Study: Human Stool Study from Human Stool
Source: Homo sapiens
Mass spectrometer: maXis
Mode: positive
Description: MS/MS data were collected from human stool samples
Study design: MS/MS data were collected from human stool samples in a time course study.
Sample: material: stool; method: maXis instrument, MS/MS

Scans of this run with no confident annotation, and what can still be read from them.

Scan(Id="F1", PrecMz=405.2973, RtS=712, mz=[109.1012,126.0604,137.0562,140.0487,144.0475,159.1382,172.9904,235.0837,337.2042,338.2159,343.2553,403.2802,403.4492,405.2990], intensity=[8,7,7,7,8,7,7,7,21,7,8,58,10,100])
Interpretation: Low-mass fragments fit 109.1012 C8H13+.

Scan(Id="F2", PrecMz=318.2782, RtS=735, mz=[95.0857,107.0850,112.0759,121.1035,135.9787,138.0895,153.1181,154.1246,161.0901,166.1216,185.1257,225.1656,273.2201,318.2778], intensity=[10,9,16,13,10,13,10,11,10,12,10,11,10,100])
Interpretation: Ion formula probably C21H36NO+.

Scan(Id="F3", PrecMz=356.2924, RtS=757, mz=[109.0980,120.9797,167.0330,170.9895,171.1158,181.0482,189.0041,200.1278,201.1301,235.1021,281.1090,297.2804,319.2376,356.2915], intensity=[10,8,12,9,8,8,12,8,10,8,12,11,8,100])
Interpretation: Ion formula probably C22H39NNaO+. This ion alone may not settle the call.

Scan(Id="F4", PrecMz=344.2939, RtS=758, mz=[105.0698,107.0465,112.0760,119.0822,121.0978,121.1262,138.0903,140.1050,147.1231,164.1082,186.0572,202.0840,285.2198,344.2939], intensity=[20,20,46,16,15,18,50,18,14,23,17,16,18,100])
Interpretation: Neutral losses: C3H9N to 285.2198. Low-mass fragments fit 164.1082 C10H14NO+, 105.0698 C8H9+.

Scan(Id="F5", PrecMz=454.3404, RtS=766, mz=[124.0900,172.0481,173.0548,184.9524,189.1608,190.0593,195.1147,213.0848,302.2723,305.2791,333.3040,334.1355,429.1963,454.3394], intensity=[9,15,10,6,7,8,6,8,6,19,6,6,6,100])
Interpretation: Low-mass fragments fit 173.0548 C6H9N2O4+.

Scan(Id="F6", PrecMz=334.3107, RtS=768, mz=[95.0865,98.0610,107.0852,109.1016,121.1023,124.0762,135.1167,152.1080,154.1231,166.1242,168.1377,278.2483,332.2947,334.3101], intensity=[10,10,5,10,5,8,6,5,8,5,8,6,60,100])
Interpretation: Main product ions: 109.1016 C8H13+, 98.0610 C5H8NO+. The ion is C22H40NO+.

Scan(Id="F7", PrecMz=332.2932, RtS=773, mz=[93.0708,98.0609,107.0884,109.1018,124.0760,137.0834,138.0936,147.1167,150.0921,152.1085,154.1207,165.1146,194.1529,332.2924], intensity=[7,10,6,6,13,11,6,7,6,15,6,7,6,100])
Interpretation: Tentative formulas, best first: C22H38NO+ 0.26. Low-mass fragments fit 147.1167 C11H15+, 109.1018 C8H13+, 98.0609 C5H8NO+, 93.0708 C7H9+.

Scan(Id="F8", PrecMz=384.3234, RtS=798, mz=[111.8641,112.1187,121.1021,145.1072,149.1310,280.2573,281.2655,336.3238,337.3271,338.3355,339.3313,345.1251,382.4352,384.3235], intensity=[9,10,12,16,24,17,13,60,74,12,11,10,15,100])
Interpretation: Ion formula probably C24H43NNaO+. This ion alone may not settle the call.

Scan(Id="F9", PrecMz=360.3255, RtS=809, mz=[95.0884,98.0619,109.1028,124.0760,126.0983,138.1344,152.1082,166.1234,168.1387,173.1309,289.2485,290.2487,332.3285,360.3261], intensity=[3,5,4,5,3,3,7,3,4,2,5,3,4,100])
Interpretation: Ion formula probably C22H43NNaO+. This ion alone may not settle the call.

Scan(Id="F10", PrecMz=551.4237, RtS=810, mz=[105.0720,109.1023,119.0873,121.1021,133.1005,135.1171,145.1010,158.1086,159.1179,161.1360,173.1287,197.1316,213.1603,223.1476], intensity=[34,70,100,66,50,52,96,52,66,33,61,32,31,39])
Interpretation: Peaks explained: 159.1179 C12H15+, 145.1010 C11H13+, 135.1171 C10H15+, 133.1005 C10H13+, 121.1021 C9H13+, 109.1023 C8H13+. Ion formula probably C40H55O+. Likely class: Prenol lipids.

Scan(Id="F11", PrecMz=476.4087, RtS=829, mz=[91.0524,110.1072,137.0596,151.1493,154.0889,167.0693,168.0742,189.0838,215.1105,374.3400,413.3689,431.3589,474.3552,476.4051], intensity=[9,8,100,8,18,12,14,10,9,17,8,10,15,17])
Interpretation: Main product ions: 374.3400 C25H44NO+, 151.1493 C11H19+, 137.0596 C8H9O2+. Ion formula probably C30H54NO3+.
Ranked candidates for C30H53NO3 [M+H]+: 11% CCCCCCCCCCCCCCCCCCCCCC(=O)NCc1ccc(O)c(OC)c1 (in silico); 89% something else

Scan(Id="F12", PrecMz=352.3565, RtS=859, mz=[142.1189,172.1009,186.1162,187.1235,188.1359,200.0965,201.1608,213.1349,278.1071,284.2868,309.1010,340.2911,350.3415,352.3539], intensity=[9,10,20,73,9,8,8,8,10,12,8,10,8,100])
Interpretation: Unknown.

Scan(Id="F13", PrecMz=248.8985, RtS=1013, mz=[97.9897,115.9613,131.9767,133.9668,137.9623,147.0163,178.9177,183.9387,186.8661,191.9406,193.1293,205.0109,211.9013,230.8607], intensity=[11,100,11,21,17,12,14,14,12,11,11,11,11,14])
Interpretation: Ion formula probably C8H3BrNaOS+. Much of the strong signal is not assigned to this ion.
